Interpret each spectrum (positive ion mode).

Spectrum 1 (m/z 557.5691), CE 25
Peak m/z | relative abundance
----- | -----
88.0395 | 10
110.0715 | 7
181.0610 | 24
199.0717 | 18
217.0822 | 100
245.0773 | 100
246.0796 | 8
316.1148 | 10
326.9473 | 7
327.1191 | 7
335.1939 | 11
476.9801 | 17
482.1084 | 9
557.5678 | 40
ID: By mass alone: 110.0715 C5H8N3+, 88.0395 C3H6NO2+. Formula: undetermined. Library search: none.

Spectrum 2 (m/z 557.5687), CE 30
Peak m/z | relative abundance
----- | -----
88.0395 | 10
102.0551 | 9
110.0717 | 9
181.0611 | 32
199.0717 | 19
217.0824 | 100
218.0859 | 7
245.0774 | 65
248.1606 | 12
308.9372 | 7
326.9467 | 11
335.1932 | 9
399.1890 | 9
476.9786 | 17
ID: By mass alone: 110.0717 C5H8N3+, 102.0551 C4H8NO2+, 88.0395 C3H6NO2+. Formula: undetermined. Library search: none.

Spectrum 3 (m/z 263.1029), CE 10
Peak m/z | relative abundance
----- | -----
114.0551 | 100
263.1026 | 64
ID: Likely formula C13H14N2O4 ([M+H]+, ion C13H15N2O4+). Confidence 0.80.
Assigned peaks: 263.1026 = C13H15N2O4+ (precursor) | 114.0551 = C5H8NO2+

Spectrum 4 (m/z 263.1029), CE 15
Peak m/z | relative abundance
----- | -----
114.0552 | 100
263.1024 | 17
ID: Likely formula C13H14N2O4 ([M+H]+, ion C13H15N2O4+). Confidence 0.88.
Assigned peaks: 263.1024 = C13H15N2O4+ (precursor) | 114.0552 = C5H8NO2+

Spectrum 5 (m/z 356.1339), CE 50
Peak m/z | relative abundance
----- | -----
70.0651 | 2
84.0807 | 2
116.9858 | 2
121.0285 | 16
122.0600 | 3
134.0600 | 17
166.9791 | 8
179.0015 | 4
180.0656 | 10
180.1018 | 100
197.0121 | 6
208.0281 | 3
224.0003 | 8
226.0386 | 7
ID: Likely formula C16H21NO8 ([M+H]+, ion C16H22NO8+). Confidence 0.76.
Assigned peaks: 180.1018 = C10H14NO2+ | 180.0656 = C9H10NO3+ | 134.0600 = C8H8NO+ | 121.0285 = C7H5O2+

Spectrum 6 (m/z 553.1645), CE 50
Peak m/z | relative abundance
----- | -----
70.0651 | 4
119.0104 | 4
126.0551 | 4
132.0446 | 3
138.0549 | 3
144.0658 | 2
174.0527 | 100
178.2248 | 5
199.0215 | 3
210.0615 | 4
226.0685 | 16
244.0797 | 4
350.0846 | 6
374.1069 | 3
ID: Tentative formulas, best first: C28H29N2O8S+, score 0.12. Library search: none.

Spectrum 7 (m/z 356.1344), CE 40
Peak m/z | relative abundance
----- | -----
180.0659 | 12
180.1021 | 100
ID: Likely formula C16H21NO8 ([M+H]+, ion C16H22NO8+). Confidence 0.80.
Assigned peaks: 180.1021 = C10H14NO2+ | 180.0659 = C9H10NO3+

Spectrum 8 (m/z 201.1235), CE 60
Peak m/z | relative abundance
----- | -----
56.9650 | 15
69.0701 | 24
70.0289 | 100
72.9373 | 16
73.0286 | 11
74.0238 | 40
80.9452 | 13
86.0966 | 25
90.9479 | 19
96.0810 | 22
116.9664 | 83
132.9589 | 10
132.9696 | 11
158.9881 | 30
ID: Likely formula C9H16N2O3 ([M+H]+, ion C9H17N2O3+). Likely class: Carboxylic acids and derivatives. This scan alone may not settle the call. Confidence 0.88.
Assigned peaks: 96.0810 = C6H10N+ | 86.0966 = C5H12N+ | 74.0238 = C2H4NO2+ | 73.0286 = C3H5O2+ | 70.0289 = C3H4NO+ | 69.0701 = C5H9+

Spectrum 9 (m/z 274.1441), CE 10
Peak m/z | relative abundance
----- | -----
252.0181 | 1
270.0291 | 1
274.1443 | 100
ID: The ion is C16H20NO3+. This scan alone may not settle the call.

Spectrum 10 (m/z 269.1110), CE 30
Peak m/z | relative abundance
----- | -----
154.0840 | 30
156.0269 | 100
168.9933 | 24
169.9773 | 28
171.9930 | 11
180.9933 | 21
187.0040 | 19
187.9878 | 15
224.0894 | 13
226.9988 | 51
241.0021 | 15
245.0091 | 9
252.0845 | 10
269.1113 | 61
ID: Likely formula C10H18N2O5 ([M+Na]+, ion C10H18N2NaO5+).

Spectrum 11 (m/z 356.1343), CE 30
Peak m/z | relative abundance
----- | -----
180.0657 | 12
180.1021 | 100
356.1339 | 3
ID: Likely formula C16H21NO8 ([M+H]+, ion C16H22NO8+). Confidence 0.80.
Assigned peaks: 356.1339 = C16H22NO8+ (precursor) | 180.1021 = C10H14NO2+ | 180.0657 = C9H10NO3+

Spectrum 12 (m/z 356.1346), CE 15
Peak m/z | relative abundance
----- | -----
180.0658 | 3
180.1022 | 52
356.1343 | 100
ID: Likely formula C16H21NO8 ([M+H]+, ion C16H22NO8+). Confidence 0.80.
Assigned peaks: 356.1343 = C16H22NO8+ (precursor) | 180.1022 = C10H14NO2+ | 180.0658 = C9H10NO3+

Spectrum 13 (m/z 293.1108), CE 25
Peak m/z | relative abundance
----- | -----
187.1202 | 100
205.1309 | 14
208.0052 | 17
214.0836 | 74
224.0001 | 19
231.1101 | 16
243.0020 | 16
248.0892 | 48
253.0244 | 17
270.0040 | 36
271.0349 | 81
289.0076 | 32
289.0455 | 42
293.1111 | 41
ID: Likely formula C12H18N2O5 ([M+Na]+, ion C12H18N2NaO5+).

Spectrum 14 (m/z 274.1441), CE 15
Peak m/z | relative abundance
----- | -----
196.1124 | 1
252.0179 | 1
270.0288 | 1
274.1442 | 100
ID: Likely formula C16H19NO3 ([M+H]+, ion C16H20NO3+).

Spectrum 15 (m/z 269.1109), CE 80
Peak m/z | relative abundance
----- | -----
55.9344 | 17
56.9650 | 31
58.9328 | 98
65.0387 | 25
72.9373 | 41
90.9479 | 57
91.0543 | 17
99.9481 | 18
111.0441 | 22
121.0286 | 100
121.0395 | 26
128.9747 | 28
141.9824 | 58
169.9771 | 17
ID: The ion is C10H18N2NaO5+. This scan alone may not settle the call. Some main peaks are unassigned, so the spectrum may be mixed.

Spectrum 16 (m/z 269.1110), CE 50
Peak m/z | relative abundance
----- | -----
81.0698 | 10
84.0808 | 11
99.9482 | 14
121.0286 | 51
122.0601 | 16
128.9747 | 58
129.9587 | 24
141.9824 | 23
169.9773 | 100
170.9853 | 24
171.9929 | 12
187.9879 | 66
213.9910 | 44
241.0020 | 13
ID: The ion is C10H18N2NaO5+. This scan alone may not settle the call. Some main peaks are unassigned, so the spectrum may be mixed.

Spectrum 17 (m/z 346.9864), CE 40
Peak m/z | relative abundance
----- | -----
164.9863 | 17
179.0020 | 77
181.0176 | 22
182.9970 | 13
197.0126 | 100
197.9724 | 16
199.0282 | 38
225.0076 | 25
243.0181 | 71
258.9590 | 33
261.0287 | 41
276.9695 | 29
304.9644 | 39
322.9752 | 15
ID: Reads as metal adduct ion. Confidence 0.52.

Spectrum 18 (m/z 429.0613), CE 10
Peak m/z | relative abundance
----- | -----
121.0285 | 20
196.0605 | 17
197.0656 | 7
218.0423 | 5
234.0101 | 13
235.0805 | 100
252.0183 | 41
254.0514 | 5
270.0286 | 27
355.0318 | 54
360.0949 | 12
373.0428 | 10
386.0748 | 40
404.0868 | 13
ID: Reads as metal adduct ion. Confidence 0.57.

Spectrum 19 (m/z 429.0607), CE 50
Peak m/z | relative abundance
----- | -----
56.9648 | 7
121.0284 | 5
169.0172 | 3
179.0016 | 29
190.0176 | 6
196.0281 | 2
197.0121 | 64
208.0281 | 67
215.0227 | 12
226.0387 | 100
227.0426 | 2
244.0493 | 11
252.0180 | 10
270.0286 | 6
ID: Tentative formulas, best first: C16H17N2O10S+, score 0.16. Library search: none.

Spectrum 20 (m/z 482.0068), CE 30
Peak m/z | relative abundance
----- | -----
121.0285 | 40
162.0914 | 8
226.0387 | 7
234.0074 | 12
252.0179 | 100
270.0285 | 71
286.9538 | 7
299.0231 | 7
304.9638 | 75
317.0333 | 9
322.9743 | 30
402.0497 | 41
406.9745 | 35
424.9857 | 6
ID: Precursor loses C2H5NO2 to 406.9745, SO3 to 402.0497. Formula: undetermined. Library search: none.

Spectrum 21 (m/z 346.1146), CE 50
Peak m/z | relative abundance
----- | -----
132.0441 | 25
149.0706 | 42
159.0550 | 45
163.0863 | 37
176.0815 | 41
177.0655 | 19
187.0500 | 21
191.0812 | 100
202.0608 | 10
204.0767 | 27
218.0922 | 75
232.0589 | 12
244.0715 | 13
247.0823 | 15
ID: Tentative composition C15H16N5O5+. Confidence 0.54.
Assigned peaks: 247.0823 = C11H11N4O3+ (loss of C4H5NO2) | 244.0715 = C12H10N3O3+ | 232.0589 = C10H8N4O3+• | 218.0922 = C11H12N3O2+ | 204.0767 = C10H10N3O2+ | 202.0608 = C10H8N3O2+ | 191.0812 = C10H11N2O2+ | 187.0500 = C10H7N2O2+ | 177.0655 = C9H9N2O2+ | 176.0815 = C9H10N3O+ | 163.0863 = C9H11N2O+ | 159.0550 = C9H7N2O+ | 149.0706 = C8H9N2O+ | 132.0441 = C8H6NO+

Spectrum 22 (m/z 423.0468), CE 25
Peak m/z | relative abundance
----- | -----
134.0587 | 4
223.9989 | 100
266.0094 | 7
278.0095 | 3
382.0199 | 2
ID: Tentative formulas, best first: C12H17N4O9P2+, score 0.65. Top candidate: [M+H]+ of C12H16N4O9P2. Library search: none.

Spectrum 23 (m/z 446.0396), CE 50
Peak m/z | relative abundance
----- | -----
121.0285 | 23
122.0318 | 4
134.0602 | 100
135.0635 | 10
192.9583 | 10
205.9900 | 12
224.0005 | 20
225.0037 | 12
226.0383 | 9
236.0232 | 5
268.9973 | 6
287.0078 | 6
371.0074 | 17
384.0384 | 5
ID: Reads as metal adduct ion. Confidence 0.56.

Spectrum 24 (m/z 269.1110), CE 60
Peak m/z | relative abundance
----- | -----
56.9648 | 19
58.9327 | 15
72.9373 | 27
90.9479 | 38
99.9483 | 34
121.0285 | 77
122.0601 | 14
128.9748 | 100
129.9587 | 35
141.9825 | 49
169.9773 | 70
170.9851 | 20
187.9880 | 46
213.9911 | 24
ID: The ion is C10H18N2NaO5+. This scan alone may not settle the call. Some main peaks are unassigned, so the spectrum may be mixed.

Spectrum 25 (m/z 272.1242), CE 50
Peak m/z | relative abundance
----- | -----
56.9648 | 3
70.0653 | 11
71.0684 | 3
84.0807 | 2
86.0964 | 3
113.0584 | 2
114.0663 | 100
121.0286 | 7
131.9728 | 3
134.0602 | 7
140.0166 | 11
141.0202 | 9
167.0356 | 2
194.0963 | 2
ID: Tentative composition C11H18N3O5+. This scan alone may not settle the call. Confidence 0.87.
Assigned peaks: 134.0602 = C8H8NO+ | 121.0286 = C7H5O2+ | 114.0663 = C4H8N3O+ | 70.0653 = C4H8N+

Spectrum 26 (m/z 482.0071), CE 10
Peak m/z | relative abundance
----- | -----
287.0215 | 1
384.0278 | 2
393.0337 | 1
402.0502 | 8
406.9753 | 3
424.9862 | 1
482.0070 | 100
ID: Precursor loses C2H5NO2 to 406.9753, SO3 to 402.0502. Formula: undetermined. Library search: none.

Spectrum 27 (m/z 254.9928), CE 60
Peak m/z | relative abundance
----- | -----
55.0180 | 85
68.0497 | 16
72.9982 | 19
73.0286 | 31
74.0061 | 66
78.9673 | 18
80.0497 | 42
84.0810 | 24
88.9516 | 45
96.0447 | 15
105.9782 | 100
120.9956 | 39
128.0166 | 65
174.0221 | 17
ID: Tentative composition C6H11N2O3S3+. Confidence 0.56.
Assigned peaks: 174.0221 = C6H8NO3S+ (loss of H3NS2) | 128.0166 = C5H6NOS+ | 120.9956 = C3H5O3S+ | 105.9782 = C2H4NS2+ | 96.0447 = C5H6NO+ | 88.9516 = C2HS2+ | 84.0810 = C5H10N+ | 80.0497 = C5H6N+ | 78.9673 = CH3S2+ | 74.0061 = C2H4NS+ | 73.0286 = C3H5O2+ | 68.0497 = C4H6N+ | 55.0180 = C3H3O+

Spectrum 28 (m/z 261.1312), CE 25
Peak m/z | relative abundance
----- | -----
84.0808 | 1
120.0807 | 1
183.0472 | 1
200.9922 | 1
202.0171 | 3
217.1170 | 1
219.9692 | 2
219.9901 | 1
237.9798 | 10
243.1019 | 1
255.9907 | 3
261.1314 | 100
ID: By mass alone: 120.0807 C8H10N+, 84.0808 C5H10N+. Formula: undetermined. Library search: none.

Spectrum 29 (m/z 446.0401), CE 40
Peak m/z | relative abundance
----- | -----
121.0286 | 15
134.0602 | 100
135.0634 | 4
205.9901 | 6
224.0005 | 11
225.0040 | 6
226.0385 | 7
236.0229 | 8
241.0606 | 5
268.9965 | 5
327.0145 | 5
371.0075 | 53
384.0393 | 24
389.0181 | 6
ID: Reads as metal adduct ion. Confidence 0.56.

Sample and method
Species named by the depositors: Homo sapiens
Title: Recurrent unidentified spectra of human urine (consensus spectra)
